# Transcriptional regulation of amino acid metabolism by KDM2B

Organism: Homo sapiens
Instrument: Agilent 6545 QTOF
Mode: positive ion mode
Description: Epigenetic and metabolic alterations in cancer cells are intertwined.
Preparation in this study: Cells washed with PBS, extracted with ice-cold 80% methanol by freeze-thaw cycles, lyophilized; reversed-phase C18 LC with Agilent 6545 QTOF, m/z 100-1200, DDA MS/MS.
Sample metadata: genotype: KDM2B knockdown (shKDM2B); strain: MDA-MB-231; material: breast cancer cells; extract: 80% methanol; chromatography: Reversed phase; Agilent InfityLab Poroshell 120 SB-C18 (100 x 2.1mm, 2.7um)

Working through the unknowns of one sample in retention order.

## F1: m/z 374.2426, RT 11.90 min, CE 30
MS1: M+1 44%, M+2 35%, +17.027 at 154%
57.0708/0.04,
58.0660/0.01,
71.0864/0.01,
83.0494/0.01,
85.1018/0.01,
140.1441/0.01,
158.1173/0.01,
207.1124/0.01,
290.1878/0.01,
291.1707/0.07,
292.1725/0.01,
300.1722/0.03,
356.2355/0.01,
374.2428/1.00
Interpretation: Small ions: 140.1441 C9H18N+, 85.1018 C6H13+, 83.0494 C5H7O+. No confident formula. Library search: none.

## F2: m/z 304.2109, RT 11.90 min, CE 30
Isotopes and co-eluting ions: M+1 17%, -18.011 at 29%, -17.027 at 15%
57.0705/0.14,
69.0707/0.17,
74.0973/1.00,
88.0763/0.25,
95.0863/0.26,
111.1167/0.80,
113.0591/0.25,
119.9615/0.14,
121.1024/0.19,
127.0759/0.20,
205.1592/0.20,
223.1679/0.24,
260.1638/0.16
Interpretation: Best ion formula, uncertain: C15H30NO5+. Confidence 0.84.
Assigned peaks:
205.1592 = C14H21O+
127.0759 = C7H11O2+
121.1024 = C9H13+
113.0591 = C6H9O2+
111.1167 = C8H15+
95.0863 = C7H11+
69.0707 = C5H9+
57.0705 = C4H9+

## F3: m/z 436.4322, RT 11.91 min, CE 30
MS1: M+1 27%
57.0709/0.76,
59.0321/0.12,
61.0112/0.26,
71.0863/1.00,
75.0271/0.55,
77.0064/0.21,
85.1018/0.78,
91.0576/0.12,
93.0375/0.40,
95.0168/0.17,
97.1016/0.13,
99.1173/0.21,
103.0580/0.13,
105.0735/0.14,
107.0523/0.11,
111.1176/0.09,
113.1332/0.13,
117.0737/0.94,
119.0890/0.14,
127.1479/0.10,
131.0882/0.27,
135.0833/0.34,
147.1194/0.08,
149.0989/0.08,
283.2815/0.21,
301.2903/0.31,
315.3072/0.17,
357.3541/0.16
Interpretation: Small ions: 113.1332 C8H17+, 111.1176 C8H15+, 99.1173 C7H15+, 97.1016 C7H13+, 85.1018 C6H13+, 71.0863 C5H11+. No confident formula. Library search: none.

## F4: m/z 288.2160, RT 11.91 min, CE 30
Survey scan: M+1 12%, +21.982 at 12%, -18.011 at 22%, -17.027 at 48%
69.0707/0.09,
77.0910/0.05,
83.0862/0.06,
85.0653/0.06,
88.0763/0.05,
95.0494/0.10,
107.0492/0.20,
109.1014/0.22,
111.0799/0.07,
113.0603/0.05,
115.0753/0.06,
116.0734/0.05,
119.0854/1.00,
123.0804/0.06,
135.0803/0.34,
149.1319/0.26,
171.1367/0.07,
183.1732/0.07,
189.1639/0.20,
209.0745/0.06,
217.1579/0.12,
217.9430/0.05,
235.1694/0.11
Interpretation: C15H30NO4+; most likely C15H26O4 as [M+NH4]+. No structure assigned. Confidence 0.76.
Assigned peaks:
235.1694 = C15H23O2+
189.1639 = C14H21+
135.0803 = C9H11O+
123.0804 = C8H11O+
119.0854 = C9H11+
115.0753 = C6H11O2+
113.0603 = C6H9O2+
111.0799 = C7H11O+
109.1014 = C8H13+
107.0492 = C7H7O+
95.0494 = C6H7O+
85.0653 = C5H9O+
83.0862 = C6H11+
69.0707 = C5H9+

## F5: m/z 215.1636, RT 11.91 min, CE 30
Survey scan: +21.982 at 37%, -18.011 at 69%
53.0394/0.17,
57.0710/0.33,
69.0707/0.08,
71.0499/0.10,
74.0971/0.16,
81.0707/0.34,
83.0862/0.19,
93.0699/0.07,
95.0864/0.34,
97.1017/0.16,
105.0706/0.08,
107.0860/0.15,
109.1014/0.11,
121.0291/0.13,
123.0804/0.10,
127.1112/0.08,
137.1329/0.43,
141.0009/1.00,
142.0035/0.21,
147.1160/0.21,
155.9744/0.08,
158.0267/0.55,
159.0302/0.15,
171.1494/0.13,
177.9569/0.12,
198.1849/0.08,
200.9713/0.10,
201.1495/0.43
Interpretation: C12H23O3+; most likely C12H22O3 as [M+H]+. No structure assigned.

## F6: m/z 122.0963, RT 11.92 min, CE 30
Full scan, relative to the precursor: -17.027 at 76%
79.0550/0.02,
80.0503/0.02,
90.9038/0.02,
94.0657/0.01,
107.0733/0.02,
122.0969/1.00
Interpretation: C8H12N+; most likely C8H11N as [M+H]+. No structure assigned. Confidence 0.78.
Assigned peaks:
122.0969 = C8H12N+ precursor
107.0733 = C7H9N+•
94.0657 = C6H8N+
80.0503 = C5H6N+
79.0550 = C6H7+
Chance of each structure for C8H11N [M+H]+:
2,4,6-Trimethylpyridine, Cc1cc(C)nc(C)c1: 0.37
2,6-Xylidine, Cc1cccc(C)c1N: 0.06
not listed: 0.57

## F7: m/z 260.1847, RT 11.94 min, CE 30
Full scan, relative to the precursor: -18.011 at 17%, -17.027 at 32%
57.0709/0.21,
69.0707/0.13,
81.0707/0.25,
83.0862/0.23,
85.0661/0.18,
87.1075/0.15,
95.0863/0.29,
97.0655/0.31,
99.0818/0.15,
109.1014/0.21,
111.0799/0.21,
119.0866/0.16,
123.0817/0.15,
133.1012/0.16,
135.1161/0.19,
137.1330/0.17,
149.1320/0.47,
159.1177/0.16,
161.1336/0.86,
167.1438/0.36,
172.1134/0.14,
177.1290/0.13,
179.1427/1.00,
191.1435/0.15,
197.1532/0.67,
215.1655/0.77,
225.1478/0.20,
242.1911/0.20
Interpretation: C13H26NO4+; most likely C13H22O4 as [M+NH4]+. No structure assigned. Confidence 0.78.
Assigned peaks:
215.1655 = C12H23O3+
179.1427 = C12H19O+
177.1290 = C12H17O+
172.1134 = C12H14N+
167.1438 = C11H19O+
161.1336 = C12H17+
159.1177 = C12H15+
149.1320 = C11H17+
137.1330 = C10H17+
133.1012 = C10H13+
123.0817 = C8H11O+
119.0866 = C9H11+
111.0799 = C7H11O+
109.1014 = C8H13+
99.0818 = C6H11O+
97.0655 = C6H9O+
95.0863 = C7H11+
85.0661 = C5H9O+
83.0862 = C6H11+
81.0707 = C6H9+
69.0707 = C5H9+
57.0709 = C4H9+

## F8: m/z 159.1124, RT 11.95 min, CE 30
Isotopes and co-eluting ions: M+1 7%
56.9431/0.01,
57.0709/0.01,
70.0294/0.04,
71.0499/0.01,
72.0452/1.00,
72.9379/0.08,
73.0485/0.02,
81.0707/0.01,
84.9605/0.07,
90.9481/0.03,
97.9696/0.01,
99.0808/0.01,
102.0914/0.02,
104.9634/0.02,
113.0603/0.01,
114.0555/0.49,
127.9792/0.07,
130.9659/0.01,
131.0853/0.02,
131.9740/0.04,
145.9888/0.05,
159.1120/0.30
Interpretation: Tentatively N,N-dimethylmorpholine-4-carboxamide, CN(C)C(=O)N1CCOCC1 (C7H14N2O2, [M+H]+). Confidence 0.55.
Assigned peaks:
159.1120 = C7H15N2O2+ precursor
114.0555 = C5H8NO2+
72.0452 = C3H6NO+
70.0294 = C3H4NO+
Chance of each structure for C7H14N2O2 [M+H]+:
N,N-dimethylmorpholine-4-carboxamide, CN(C)C(=O)N1CCOCC1: 0.55
not listed: 0.45

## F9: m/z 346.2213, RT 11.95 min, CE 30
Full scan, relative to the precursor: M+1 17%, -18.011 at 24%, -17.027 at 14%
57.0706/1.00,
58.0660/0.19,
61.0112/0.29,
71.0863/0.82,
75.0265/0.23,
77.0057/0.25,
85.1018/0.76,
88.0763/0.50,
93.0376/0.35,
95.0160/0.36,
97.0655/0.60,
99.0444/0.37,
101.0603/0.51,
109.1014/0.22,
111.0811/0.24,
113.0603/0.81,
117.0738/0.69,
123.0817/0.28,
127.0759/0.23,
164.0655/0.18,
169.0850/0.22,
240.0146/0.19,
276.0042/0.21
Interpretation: Best ion formula, uncertain: C17H32NO6+. A better scan would help confirm this. Confidence 0.78.
Assigned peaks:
127.0759 = C7H11O2+
123.0817 = C8H11O+
113.0603 = C6H9O2+
111.0811 = C7H11O+
109.1014 = C8H13+
101.0603 = C5H9O2+
99.0444 = C5H7O2+
97.0655 = C6H9O+
88.0763 = C4H10NO+
85.1018 = C6H13+
71.0863 = C5H11+
58.0660 = C3H8N+
57.0706 = C4H9+

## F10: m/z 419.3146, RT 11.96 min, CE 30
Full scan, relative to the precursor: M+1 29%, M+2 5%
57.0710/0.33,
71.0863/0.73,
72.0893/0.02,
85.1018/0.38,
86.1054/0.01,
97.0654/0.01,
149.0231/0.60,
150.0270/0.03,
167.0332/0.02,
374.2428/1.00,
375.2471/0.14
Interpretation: C26H43O4+; most likely C26H42O4 as [M+H]+. No structure assigned. Confidence 0.98.
Assigned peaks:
149.0231 = C8H5O3+
85.1018 = C6H13+
71.0863 = C5H11+
57.0710 = C4H9+
Chance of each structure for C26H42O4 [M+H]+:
Diisononyl phthalate, CC(C)CCCCCCOC(=O)c1ccccc1C(=O)OCCCCCCC(C)C: 0.22
Bis(3,5,5-trimethylhexyl) phthalate, CC(CCOC(=O)c1ccccc1C(=O)OCCC(C)CC(C)(C)C)CC(C)(C)C: 0.09
Maxacalcitol, C=C1C(=CC=C2CCCC3(C)C2CCC3C(C)OCCC(C)(C)O)CC(O)CC1O: 0.06
bis(2,4-dimethylheptyl) benzene-1,2-dicarboxylate, CCCC(C)CC(C)COC(=O)c1ccccc1C(=O)OCC(C)CC(C)CCC: 0.05
bis(4,5-dimethylheptyl) benzene-1,2-dicarboxylate, CCC(C)C(C)CCCOC(=O)c1ccccc1C(=O)OCCCC(C)C(C)CC: 0.04
not listed: 0.54

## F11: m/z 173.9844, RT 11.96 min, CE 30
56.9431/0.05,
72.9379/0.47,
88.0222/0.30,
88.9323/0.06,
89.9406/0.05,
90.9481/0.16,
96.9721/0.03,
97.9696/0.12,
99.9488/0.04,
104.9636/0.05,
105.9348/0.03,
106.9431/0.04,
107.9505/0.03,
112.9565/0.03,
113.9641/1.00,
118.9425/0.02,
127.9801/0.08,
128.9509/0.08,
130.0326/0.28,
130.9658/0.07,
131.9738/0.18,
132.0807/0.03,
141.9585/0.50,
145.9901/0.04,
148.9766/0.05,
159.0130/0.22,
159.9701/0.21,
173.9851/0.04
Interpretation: Reads as inorganic or metal-containing ion. Confidence 0.80.

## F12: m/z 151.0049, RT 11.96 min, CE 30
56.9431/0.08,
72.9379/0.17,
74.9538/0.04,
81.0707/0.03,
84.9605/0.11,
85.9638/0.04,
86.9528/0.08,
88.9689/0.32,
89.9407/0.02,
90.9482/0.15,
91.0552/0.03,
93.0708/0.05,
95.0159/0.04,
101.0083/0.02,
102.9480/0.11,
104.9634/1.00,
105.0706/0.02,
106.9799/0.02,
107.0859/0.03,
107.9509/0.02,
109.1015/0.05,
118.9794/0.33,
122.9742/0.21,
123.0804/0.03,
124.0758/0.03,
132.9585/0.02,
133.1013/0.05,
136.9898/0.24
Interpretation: Reads as inorganic or metal-containing ion. Confidence 0.80.

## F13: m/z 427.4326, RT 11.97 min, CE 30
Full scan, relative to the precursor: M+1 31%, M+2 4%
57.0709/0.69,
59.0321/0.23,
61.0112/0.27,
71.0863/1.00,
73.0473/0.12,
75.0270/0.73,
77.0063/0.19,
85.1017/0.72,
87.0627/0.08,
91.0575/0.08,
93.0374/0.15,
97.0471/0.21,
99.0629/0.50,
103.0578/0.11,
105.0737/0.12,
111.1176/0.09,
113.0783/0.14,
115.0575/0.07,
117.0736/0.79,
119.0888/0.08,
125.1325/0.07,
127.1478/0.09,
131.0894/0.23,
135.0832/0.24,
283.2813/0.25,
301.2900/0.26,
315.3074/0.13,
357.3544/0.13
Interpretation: Small ions: 125.1325 C9H17+, 111.1176 C8H15+, 85.1017 C6H13+, 71.0863 C5H11+. Tentative formulas, best first: C28H59S+ (score 0.08, explains 44%). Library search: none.

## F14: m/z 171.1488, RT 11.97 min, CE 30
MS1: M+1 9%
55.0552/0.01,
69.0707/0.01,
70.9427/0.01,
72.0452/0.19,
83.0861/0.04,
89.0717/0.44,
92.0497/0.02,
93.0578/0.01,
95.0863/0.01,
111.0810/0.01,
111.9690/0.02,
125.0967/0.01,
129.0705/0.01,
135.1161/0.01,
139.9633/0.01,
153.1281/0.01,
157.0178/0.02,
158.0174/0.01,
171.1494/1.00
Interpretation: Tentatively 3-Cyclohexyl-1,1-dimethylurea, CN(C)C(=O)NC1CCCCC1 (C9H18N2O, [M+H]+). Confidence 0.65.
Assigned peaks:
171.1494 = C9H19N2O+ precursor
92.0497 = C6H6N+
89.0717 = C3H9N2O+
83.0861 = C6H11+
72.0452 = C3H6NO+
Chance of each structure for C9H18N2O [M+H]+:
3-Cyclohexyl-1,1-dimethylurea, CN(C)C(=O)NC1CCCCC1: 0.65
not listed: 0.35

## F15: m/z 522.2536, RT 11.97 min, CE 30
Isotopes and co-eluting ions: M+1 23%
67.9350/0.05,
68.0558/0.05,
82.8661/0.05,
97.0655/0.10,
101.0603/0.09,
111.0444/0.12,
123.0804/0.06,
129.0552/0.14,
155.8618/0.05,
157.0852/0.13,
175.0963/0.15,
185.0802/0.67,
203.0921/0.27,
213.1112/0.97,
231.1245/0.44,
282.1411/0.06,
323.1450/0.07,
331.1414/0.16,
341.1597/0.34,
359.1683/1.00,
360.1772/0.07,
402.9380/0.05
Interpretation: The ion is C23H40NO12+.

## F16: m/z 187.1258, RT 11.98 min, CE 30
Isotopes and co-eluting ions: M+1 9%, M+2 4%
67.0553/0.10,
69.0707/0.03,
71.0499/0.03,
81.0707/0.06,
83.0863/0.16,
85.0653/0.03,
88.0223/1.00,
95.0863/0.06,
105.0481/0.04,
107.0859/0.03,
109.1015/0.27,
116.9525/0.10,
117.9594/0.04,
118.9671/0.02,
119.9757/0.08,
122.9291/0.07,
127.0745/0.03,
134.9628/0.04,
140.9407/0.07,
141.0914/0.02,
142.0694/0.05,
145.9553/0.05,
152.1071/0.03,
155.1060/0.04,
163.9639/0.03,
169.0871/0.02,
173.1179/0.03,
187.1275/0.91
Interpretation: Tentatively 3-cyclohexyl-1,1-dimethylthiourea, CN(C)C(=S)NC1CCCCC1 (C9H18N2S, [M+H]+). Confidence 0.60.
Assigned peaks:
187.1275 = C9H19N2S+ precursor
142.0694 = C7H12NS+
109.1015 = C8H13+
95.0863 = C7H11+
88.0223 = C3H6NS+
83.0863 = C6H11+
81.0707 = C6H9+
67.0553 = C5H7+
Chance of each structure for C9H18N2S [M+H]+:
3-cyclohexyl-1,1-dimethylthiourea, CN(C)C(=S)NC1CCCCC1: 0.60
not listed: 0.40

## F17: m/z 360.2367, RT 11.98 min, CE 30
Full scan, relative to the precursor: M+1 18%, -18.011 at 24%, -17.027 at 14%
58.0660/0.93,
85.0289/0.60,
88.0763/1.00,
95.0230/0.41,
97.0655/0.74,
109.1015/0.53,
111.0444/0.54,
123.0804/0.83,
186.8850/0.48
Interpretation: Best ion formula, uncertain: C18H34NO6+. A better scan would help confirm this. Confidence 0.78.
Assigned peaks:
123.0804 = C8H11O+
111.0444 = C6H7O2+
109.1015 = C8H13+
97.0655 = C6H9O+
88.0763 = C4H10NO+
85.0289 = C4H5O2+
58.0660 = C3H8N+

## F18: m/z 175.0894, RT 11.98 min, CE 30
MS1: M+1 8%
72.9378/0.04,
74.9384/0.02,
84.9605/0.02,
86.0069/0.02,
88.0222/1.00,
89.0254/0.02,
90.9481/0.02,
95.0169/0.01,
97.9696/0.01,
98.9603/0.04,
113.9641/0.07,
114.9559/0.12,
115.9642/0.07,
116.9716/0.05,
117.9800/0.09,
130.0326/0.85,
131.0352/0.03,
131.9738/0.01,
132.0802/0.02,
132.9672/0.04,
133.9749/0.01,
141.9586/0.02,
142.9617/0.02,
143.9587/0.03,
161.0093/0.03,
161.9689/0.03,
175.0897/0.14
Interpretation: C7H15N2OS+; most likely C7H14N2OS as [M+H]+. No structure assigned. Confidence 0.88.
Assigned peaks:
175.0897 = C7H15N2OS+ precursor
130.0326 = C5H8NOS+
88.0222 = C3H6NS+
Chance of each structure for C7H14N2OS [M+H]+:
N,N-dimethylmorpholine-4-carbothioamide, CN(C)C(=S)N1CCOCC1: 0.37
not listed: 0.63

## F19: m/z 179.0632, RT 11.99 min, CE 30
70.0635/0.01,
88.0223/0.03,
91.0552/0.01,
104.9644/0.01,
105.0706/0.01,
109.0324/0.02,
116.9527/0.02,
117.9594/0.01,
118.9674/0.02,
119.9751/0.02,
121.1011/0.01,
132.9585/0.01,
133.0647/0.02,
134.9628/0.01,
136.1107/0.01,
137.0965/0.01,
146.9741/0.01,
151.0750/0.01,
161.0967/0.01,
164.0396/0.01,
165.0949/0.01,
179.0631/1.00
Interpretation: Small ions: 105.0706 C8H9+. No confident formula. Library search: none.
